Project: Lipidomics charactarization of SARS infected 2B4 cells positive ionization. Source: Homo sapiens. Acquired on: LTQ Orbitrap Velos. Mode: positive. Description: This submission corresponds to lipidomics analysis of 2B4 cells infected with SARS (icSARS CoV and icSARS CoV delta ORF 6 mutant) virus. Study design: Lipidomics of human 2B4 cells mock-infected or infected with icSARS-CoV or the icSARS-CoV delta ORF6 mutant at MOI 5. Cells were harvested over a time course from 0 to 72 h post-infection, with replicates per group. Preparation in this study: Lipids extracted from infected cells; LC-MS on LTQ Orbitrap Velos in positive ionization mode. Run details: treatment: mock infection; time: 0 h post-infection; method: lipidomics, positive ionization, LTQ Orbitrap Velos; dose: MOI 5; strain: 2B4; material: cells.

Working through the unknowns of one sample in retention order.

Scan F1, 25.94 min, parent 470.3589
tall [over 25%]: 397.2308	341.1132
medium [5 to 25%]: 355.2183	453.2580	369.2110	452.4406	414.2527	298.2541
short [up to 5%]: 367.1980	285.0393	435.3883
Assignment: Composition C30H48NO3+; not identified further. This scan alone may not settle the call. Much of the strong signal is not assigned to this ion.

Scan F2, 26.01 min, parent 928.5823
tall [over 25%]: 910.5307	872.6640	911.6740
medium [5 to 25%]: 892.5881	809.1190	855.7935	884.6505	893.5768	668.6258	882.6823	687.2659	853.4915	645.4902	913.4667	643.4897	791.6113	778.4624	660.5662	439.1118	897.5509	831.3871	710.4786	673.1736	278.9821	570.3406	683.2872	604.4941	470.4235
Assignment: Best ion formula, uncertain: C49H87NO13P+. This scan alone may not settle the call. Much of the strong signal is not assigned to this ion.

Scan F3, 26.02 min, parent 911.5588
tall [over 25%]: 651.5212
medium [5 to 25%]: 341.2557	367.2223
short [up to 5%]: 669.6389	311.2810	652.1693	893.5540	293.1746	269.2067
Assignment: Ion C49H84O13P+, likely [M+H]+ of C49H83O13P; structure open. This scan alone may not settle the call. Confidence 0.72.

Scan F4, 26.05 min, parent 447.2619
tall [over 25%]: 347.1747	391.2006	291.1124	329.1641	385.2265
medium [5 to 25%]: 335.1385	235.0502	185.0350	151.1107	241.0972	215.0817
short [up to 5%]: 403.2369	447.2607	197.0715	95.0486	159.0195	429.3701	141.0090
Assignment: Mass differences fit C4H8 to 391.2006. Best ion formula, uncertain: C26H40O4P+. Confidence 0.56.

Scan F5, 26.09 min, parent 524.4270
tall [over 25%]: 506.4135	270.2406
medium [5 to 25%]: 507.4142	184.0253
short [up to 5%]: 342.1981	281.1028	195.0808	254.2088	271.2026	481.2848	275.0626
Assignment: Best ion formula, uncertain: C31H58NO5+. This scan alone may not settle the call.

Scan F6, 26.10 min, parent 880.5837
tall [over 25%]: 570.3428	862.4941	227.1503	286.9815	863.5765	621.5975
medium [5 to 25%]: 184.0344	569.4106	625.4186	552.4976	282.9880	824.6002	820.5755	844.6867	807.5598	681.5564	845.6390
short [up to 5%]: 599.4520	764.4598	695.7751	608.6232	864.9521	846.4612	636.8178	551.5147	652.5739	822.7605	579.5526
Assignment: Best ion formula, uncertain: C45H87NO13P+. This scan alone may not settle the call.

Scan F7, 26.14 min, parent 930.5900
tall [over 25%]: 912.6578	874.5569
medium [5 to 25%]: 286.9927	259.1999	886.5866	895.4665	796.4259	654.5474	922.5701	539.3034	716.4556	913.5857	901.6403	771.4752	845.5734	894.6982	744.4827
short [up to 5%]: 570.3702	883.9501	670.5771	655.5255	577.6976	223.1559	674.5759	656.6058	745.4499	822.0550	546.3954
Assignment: Best ion formula, uncertain: C49H87NO13P+. What was isolated is the M+2 isotope of that ion.

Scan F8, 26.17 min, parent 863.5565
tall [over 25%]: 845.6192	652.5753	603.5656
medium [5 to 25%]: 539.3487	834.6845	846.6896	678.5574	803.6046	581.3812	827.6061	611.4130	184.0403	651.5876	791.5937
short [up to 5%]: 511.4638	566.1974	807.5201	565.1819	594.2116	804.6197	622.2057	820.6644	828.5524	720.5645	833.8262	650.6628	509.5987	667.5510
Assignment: Best ion formula, uncertain: C45H84O13P+. This scan alone may not settle the call. Confidence 0.73.

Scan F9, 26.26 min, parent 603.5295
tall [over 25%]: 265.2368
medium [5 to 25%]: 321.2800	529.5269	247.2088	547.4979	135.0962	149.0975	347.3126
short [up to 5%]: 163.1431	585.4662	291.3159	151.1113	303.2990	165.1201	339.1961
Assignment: Composition C39H71O4+; not identified further. This scan alone may not settle the call.

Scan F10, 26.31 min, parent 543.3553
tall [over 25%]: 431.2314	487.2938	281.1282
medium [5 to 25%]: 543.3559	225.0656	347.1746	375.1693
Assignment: Mass differences fit C4H8 to 487.2938. Ion C33H52O4P+, likely [M+H]+ of C33H51O4P; structure open. Confidence 0.90.

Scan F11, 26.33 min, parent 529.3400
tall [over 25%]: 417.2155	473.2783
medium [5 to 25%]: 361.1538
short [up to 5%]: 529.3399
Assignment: Mass differences fit C4H8 to 473.2783. Best ion formula, uncertain: C32H50O4P+. Confidence 0.52.

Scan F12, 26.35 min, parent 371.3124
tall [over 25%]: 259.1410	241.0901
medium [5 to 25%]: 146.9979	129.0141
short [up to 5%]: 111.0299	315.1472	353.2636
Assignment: Composition C22H43O4+; not identified further. This scan alone may not settle the call. Much of the strong signal is not assigned to this ion.

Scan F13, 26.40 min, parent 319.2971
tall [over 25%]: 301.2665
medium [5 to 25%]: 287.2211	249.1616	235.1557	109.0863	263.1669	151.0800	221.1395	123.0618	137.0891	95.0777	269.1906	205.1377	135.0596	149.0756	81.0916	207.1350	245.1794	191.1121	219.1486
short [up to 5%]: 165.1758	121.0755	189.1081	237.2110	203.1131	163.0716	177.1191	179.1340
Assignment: Composition C22H39O+; not identified further. This scan alone may not settle the call. Much of the strong signal is not assigned to this ion.

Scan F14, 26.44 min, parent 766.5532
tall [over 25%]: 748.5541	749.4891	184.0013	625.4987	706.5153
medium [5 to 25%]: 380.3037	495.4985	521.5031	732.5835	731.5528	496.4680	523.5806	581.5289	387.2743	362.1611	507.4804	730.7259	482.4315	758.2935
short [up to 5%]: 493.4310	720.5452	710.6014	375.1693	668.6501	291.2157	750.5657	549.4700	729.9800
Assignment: Best ion formula, uncertain: C40H81NO10P+. This scan alone may not settle the call.

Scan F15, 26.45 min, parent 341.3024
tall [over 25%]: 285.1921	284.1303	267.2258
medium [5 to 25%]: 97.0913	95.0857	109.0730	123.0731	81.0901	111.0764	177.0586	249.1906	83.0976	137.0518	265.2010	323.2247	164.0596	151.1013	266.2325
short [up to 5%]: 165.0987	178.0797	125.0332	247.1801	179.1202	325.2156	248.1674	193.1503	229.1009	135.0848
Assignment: Composition C21H41O3+; not identified further. This scan alone may not settle the call. Much of the strong signal is not assigned to this ion.

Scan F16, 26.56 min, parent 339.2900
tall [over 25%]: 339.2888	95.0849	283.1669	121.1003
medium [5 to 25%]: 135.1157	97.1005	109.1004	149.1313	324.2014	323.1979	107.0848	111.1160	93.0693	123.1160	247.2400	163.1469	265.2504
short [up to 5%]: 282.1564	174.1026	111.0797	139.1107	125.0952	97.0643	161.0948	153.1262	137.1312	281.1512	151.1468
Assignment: Small ions: 149.1313 C11H17+, 135.1157 C10H15+, 121.1003 C9H13+, 111.1160 C8H15+, 109.1004 C8H13+, 107.0848 C8H11+, 97.1005 C7H13+, 95.0849 C7H11+.

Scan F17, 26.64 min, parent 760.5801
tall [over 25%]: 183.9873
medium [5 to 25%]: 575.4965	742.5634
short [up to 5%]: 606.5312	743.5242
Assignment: Composition C42H83NO8P+; not identified further.

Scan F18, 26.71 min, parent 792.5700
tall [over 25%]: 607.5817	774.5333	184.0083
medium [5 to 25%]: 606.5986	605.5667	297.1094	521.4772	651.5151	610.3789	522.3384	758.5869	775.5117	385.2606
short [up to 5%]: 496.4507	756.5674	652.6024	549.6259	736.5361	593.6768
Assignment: Composition C42H83NO10P+; not identified further. This scan alone may not settle the call.

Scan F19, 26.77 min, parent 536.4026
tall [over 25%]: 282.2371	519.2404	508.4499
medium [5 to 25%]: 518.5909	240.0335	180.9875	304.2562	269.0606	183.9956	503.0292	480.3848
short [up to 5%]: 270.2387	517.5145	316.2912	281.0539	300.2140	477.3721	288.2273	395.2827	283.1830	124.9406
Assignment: Composition C28H59NO6P+; not identified further. This scan alone may not settle the call.
